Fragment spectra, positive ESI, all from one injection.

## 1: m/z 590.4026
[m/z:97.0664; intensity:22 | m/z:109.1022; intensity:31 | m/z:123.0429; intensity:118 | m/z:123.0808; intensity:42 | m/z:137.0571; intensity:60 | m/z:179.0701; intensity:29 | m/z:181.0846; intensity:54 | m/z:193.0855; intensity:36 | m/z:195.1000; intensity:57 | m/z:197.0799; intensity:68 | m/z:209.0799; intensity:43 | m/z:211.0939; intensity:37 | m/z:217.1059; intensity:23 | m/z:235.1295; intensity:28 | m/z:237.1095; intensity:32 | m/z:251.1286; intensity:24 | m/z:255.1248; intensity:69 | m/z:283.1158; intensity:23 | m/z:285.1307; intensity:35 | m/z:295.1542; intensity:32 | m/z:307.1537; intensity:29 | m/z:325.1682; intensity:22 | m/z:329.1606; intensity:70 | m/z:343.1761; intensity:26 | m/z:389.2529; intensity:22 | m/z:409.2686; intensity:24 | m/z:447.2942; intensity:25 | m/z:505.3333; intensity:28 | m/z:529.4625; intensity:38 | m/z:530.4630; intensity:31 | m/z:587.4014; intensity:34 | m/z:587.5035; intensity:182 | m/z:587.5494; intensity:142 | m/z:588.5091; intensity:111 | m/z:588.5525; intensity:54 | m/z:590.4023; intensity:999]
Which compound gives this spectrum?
Low-mass fragments fit 109.1022 C8H13+, 97.0664 C6H9O+. No formula scored well. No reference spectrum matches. tR 594 s.

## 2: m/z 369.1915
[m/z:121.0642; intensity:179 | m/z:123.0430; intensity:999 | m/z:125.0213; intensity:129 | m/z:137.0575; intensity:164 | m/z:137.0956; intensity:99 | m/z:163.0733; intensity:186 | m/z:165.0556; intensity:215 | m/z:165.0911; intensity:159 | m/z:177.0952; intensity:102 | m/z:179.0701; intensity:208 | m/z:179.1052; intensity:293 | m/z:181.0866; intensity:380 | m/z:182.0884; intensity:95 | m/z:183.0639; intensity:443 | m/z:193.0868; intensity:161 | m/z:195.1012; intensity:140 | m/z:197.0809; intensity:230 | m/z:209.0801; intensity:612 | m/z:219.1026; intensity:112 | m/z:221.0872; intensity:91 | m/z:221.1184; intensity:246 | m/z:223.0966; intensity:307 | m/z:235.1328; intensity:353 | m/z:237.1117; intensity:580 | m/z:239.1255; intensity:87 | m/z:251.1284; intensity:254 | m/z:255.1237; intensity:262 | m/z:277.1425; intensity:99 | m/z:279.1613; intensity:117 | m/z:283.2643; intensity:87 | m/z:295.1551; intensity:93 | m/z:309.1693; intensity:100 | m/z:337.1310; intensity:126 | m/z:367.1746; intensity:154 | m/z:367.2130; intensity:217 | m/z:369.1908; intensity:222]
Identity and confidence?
Ion formula probably C17H30NaO7+. A better scan would help confirm this. tR 727 s.
Fragment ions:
  m/z 369.1908 precursor
  m/z 295.1551 C16H23O5+
  m/z 279.1613 C16H23O4+
  m/z 255.1237 C13H19O5+
  m/z 251.1284 C14H19O4+
  m/z 239.1255 C11H20NaO4+
  m/z 237.1117 C11H18NaO4+
  m/z 223.0966 C10H16NaO4+
  m/z 209.0801 C9H14NaO4+
  m/z 197.0809 C10H13O4+
  m/z 193.0868 C11H13O3+
  m/z 181.0866 C10H13O3+
  m/z 179.0701 C10H11O3+
  m/z 165.0911 C10H13O2+
  m/z 165.0556 C9H9O3+
  m/z 163.0733 C8H12NaO2+
  m/z 137.0956 C9H13O+
  m/z 137.0575 C6H10NaO2+
  m/z 125.0213 C4H6NaO3+
  m/z 121.0642 C8H9O+

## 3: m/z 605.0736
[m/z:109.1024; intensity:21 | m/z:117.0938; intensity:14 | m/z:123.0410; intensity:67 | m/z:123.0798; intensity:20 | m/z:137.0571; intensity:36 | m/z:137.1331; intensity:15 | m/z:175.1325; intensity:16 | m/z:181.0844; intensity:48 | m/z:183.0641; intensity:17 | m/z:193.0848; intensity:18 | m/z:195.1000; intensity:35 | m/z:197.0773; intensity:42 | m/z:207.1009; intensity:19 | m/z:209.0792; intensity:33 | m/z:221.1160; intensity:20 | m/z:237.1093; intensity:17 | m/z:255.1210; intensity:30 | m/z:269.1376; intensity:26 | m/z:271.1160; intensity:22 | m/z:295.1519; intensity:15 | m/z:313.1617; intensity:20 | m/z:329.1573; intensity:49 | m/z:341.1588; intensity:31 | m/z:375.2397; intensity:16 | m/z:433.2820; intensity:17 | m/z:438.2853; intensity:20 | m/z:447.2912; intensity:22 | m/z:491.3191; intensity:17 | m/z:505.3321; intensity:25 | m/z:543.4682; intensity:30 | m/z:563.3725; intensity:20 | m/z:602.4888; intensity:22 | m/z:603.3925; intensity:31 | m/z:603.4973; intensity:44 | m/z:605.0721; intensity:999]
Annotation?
Low-mass fragments fit 137.1331 C10H17+, 109.1024 C8H13+. No formula scored well. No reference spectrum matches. tR 589 s.

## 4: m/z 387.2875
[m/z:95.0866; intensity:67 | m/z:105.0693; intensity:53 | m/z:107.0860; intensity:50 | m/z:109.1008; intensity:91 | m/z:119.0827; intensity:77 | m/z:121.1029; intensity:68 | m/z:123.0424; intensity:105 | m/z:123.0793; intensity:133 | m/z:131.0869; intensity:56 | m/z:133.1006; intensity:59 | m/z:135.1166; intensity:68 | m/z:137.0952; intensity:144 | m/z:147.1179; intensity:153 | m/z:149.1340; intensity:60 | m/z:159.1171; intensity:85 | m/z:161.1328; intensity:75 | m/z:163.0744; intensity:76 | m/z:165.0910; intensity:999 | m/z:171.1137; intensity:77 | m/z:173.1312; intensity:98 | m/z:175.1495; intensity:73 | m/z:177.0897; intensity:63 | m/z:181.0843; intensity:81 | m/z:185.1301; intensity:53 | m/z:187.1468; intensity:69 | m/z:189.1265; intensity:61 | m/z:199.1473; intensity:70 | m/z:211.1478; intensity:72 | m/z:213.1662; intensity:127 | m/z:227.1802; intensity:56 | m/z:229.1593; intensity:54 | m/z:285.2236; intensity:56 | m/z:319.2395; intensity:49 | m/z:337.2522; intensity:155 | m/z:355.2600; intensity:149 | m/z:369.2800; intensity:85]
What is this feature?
Ion formula probably C25H39O3+. A better scan would help confirm this. tR 423 s.
Fragment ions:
  m/z 369.2800 C25H37O2+
  m/z 337.2522 C24H33O+
  m/z 319.2395 C24H31+
  m/z 285.2236 C20H29O+
  m/z 229.1593 C16H21O+
  m/z 227.1802 C17H23+
  m/z 213.1662 C16H21+
  m/z 211.1478 C16H19+
  m/z 199.1473 C15H19+
  m/z 189.1265 C13H17O+
  m/z 187.1468 C14H19+
  m/z 177.0897 C11H13O2+
  m/z 175.1495 C13H19+
  m/z 173.1312 C13H17+
  m/z 165.0910 C10H13O2+
  m/z 163.0744 C10H11O2+
  m/z 161.1328 C12H17+
  m/z 159.1171 C12H15+
  m/z 149.1340 C11H17+
  m/z 147.1179 C11H15+
  m/z 137.0952 C9H13O+
  m/z 135.1166 C10H15+
  m/z 133.1006 C10H13+
  m/z 131.0869 C10H11+
  m/z 123.0793 C8H11O+
  m/z 121.1029 C9H13+
  m/z 109.1008 C8H13+
  m/z 107.0860 C8H11+
  m/z 105.0693 C8H9+
  m/z 95.0866 C7H11+

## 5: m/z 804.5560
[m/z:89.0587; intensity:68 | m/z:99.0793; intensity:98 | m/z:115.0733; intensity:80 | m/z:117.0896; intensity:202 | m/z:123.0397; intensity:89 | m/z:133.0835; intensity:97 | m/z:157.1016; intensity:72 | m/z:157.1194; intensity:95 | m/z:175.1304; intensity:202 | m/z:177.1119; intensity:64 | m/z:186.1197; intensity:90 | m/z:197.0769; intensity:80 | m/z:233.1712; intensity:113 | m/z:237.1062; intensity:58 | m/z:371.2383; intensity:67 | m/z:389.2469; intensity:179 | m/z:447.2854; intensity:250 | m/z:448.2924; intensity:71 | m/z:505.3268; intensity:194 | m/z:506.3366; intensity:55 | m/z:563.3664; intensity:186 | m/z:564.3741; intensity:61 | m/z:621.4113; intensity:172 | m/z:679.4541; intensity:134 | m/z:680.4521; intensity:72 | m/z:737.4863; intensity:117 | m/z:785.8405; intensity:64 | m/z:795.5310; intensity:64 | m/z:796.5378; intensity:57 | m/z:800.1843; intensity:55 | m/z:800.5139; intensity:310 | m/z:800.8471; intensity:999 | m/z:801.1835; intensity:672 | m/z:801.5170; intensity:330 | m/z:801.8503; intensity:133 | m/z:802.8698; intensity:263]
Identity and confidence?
Low-mass fragments fit 157.1016 C12H13+, 89.0587 C4H9O2+. No formula scored well. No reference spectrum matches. tR 573 s.

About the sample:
Sample origin: Mus musculus
MS platform: maXis
Preparation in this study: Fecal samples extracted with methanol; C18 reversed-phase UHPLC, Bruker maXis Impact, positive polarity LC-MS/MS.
Run details: material: feces; extract: methanol; method: C18 RP-UHPLC, positive mode, maXis Impact
Title: SEED Mouse Fecal
MassIVE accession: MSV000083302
